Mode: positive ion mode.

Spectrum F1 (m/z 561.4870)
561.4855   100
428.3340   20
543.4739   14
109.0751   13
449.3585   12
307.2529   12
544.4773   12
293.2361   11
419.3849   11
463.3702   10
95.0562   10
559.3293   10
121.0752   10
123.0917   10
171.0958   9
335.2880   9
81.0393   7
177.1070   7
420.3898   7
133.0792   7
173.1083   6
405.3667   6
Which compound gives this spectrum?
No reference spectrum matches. No formula scored well. Small ions: 123.0917 C7H11N2+. Retention time: 318 s.

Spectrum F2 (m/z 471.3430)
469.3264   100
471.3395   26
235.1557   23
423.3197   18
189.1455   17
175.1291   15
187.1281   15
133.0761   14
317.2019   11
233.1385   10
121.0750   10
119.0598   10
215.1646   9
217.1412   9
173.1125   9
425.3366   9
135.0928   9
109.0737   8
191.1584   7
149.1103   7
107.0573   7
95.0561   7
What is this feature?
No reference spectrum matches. Ranked ion formulas (unconfirmed): C25H47N2O6+, score 0.16. Retention time: 318 s.

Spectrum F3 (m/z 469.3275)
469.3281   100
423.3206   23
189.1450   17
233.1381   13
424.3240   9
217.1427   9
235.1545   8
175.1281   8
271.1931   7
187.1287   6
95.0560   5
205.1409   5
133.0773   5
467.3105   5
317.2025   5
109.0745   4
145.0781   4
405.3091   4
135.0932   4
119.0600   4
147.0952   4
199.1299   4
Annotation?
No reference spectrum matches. No formula scored well. Precursor loses CH2O2 to 423.3206. Small ions: 119.0600 C7H7N2+. Retention time: 321 s.

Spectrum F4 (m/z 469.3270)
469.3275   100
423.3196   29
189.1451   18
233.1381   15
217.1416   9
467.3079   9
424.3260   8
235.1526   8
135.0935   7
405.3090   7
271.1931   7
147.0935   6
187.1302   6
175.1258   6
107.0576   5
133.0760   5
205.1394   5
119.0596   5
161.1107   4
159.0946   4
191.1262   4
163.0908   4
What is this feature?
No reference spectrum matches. No formula scored well. Precursor loses CH2O2 to 423.3196, CH2O2 + H2O to 405.3090. Retention time: 323 s.

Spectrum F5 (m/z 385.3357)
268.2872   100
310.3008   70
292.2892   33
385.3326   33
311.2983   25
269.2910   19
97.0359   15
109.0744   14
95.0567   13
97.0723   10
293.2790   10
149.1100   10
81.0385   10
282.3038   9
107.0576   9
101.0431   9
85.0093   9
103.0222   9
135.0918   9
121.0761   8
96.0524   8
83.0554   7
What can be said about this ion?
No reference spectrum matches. No formula scored well. Small ions: 135.0918 C8H11N2+, 121.0761 C7H9N2+. Retention time: 326 s.

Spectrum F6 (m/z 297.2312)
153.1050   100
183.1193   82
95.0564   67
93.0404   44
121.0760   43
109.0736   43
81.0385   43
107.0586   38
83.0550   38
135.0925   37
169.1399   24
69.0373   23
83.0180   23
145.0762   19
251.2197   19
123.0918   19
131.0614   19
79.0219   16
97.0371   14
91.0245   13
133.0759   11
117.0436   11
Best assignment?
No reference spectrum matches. No formula scored well. Small ions: 123.0918 C7H11N2+, 121.0760 C7H9N2+. Retention time: 326 s.

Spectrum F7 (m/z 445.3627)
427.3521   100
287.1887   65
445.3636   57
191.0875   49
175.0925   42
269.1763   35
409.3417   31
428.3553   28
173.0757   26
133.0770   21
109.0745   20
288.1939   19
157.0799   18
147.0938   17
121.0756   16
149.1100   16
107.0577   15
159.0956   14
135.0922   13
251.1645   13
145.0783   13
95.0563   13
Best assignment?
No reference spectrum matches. No formula scored well. Precursor loses H2O to 427.3521, 2 H2O to 409.3417. Small ions: 121.0756 C7H9N2+. Retention time: 329 s.

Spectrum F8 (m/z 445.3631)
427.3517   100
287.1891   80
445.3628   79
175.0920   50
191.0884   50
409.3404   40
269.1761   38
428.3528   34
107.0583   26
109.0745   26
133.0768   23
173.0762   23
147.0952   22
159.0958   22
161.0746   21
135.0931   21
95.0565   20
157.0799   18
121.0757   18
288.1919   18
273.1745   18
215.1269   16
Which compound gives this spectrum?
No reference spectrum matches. No formula scored well. Precursor loses H2O to 427.3517, 2 H2O to 409.3404. Small ions: 121.0757 C7H9N2+. Retention time: 331 s.

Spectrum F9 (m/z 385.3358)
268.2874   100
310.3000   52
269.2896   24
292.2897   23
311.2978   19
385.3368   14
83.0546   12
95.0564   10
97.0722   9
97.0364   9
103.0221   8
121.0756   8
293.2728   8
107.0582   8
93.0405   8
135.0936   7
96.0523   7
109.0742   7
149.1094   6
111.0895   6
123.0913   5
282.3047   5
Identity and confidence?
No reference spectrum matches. No formula scored well. Small ions: 123.0913 C7H11N2+, 121.0756 C7H9N2+. Retention time: 332 s.

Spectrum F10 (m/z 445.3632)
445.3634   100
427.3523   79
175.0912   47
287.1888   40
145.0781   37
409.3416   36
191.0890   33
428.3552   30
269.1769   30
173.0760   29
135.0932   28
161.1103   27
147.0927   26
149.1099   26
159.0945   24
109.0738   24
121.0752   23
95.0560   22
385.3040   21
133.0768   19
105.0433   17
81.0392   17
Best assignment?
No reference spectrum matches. No formula scored well. Precursor loses H2O to 427.3523, 2 H2O to 409.3416. Retention time: 332 s.

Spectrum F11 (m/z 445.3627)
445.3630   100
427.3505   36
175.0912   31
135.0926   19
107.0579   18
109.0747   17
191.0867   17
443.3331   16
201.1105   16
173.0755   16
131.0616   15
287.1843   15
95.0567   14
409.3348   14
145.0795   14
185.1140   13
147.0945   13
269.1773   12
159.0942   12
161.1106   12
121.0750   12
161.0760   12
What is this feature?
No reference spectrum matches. No formula scored well. Precursor loses H2O to 427.3505. Retention time: 336 s.

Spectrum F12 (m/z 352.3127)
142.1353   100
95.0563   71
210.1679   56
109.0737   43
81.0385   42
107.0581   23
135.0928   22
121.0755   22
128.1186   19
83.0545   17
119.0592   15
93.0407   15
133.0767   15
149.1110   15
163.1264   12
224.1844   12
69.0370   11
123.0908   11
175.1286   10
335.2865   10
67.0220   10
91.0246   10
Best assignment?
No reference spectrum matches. No formula scored well. Precursor loses NH3 to 335.2865. Small ions: 128.1186 C6H14N3+. Retention time: 345 s.

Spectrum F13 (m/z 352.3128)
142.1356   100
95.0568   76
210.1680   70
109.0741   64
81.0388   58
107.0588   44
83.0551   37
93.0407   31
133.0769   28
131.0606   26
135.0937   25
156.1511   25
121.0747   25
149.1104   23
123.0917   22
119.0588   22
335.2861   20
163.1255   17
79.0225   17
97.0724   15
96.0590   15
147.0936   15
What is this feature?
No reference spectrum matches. No formula scored well. Precursor loses NH3 to 335.2861. Small ions: 131.0606 C8H7N2+, 123.0917 C7H11N2+. Retention time: 347 s.

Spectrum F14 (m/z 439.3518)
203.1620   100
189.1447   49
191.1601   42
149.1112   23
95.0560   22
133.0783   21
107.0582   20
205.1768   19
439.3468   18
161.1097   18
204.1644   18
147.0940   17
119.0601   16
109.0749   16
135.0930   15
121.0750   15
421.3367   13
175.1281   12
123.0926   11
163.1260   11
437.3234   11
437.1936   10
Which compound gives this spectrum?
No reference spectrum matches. No formula scored well. Small ions: 119.0601 C7H7N2+. Retention time: 359 s.

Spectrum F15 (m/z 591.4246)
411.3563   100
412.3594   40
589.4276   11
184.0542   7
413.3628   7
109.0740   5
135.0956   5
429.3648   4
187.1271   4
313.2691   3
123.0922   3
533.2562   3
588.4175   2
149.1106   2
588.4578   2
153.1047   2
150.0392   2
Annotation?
Tentative composition C35H59O7+. This scan alone may not settle the call. Much of the strong signal is not assigned to this ion. Retention time: 364 s.

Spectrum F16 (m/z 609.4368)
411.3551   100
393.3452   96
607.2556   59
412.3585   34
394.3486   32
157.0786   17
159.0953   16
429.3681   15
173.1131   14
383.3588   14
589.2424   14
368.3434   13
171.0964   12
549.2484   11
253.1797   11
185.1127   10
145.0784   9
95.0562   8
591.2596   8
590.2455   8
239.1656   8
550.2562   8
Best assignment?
Tentative composition C35H61O8+. Another ion of the same compound would help confirm this. Retention time: 369 s.

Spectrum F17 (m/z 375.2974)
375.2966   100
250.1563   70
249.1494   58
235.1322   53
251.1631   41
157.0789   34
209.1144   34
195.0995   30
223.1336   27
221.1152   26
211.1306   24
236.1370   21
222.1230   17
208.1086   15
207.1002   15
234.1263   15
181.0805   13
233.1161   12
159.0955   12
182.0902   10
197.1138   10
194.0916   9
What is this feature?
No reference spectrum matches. No formula scored well. Retention time: 386 s.

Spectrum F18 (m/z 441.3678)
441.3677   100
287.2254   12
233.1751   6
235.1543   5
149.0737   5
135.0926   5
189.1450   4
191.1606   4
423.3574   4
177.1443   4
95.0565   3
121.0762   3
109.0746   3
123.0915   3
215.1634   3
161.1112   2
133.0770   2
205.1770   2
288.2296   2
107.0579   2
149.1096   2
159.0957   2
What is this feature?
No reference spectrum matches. No formula scored well. Precursor loses H2O to 423.3574. Small ions: 123.0915 C7H11N2+, 121.0762 C7H9N2+. Retention time: 393 s.

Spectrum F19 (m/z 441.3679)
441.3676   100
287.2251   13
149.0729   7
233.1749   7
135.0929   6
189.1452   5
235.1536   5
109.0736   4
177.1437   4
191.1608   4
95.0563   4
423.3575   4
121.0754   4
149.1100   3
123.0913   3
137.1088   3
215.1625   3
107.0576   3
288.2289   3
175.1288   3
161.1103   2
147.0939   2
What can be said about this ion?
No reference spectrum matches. No formula scored well. Precursor loses H2O to 423.3575. Small ions: 123.0913 C7H11N2+. Retention time: 396 s.

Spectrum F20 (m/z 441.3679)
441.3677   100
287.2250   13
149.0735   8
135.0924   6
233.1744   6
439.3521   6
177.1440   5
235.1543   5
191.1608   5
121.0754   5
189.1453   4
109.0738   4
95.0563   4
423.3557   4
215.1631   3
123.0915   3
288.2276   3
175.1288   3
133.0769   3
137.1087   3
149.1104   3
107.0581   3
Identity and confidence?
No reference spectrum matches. No formula scored well. Precursor loses H2O to 423.3557. Small ions: 123.0915 C7H11N2+. Retention time: 398 s.

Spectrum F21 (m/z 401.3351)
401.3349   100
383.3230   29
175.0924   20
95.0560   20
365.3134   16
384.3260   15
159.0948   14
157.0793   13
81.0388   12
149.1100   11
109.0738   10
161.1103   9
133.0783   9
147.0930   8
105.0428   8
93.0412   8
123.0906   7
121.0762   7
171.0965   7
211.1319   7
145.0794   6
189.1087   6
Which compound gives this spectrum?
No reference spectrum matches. No formula scored well. Precursor loses H2O to 383.3230, 2 H2O to 365.3134. Small ions: 121.0762 C7H9N2+. Retention time: 400 s.

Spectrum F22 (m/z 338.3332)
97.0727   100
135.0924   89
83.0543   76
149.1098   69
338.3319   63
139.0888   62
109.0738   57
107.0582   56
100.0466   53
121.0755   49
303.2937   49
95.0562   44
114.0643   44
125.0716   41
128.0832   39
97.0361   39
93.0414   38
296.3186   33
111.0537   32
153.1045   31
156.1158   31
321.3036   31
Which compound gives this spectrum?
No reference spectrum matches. No formula scored well. Retention time: 407 s.

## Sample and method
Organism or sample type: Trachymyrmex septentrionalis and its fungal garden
Mass spectrometer: impact HD
Study design: Extracts of Trachymyrmex septentrionalis fungus gardens were collected on sampling trips in New Jersey (2017) and North Carolina (2019) and profiled by LC-MS/MS. The design is observational, comparing sampling region and garden chamber, with blanks, QC and standards included.
Material: fungus garden
Extract: dichloromethane:methanol 2:1
Latitude and longitude as deposited: 39.87 N, 74.53 W
Dataset: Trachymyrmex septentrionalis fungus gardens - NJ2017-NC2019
